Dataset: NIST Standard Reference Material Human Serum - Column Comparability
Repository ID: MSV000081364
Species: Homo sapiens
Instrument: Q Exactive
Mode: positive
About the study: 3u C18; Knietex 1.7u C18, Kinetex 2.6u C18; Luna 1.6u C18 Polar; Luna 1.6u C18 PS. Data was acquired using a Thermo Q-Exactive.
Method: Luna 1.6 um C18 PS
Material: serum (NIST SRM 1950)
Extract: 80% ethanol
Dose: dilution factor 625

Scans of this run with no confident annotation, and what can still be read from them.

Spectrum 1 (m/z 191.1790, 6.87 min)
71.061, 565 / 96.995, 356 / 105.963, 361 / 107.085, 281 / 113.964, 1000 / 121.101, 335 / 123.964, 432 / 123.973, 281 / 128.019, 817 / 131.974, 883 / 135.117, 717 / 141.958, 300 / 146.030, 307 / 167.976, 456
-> Ion formula probably C14H23+. Some main peaks are unassigned, so the spectrum may be mixed.

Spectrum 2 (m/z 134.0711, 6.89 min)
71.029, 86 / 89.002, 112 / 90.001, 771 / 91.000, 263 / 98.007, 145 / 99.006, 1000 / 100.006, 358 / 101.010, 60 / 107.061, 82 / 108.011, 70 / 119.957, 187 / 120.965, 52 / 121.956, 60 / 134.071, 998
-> The ion is C7H8N3+. This scan alone may not settle the call. Some main peaks are unassigned, so the spectrum may be mixed.

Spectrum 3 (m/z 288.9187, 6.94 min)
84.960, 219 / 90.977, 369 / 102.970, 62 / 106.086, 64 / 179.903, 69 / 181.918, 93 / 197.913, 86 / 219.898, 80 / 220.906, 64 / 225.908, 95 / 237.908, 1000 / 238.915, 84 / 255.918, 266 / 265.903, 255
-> Reads as inorganic or metal-containing ion. Confidence 0.80.

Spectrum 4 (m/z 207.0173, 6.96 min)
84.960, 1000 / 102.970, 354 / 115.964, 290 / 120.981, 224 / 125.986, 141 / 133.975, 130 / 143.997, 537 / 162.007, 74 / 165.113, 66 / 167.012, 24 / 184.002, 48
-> Reads as inorganic or metal-containing ion. Confidence 0.80.

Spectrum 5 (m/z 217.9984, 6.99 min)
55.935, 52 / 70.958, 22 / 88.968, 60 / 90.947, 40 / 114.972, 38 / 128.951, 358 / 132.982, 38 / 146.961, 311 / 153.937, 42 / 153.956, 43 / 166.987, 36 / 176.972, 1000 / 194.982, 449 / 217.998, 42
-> Reads as inorganic or metal-containing ion. Confidence 0.80.

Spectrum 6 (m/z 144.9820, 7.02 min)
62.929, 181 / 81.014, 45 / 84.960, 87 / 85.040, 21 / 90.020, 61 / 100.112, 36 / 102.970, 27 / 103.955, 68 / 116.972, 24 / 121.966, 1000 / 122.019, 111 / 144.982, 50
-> Reads as inorganic or metal-containing ion. Confidence 0.80.

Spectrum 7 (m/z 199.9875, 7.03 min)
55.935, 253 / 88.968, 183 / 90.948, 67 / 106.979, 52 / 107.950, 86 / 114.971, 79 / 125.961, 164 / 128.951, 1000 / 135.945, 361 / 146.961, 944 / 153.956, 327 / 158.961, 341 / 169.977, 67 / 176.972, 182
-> Reads as inorganic or metal-containing ion. Confidence 0.80.

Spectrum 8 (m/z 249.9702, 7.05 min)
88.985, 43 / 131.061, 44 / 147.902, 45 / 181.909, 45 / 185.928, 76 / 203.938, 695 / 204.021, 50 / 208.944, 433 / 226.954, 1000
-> Reads as inorganic or metal-containing ion. Confidence 0.80.
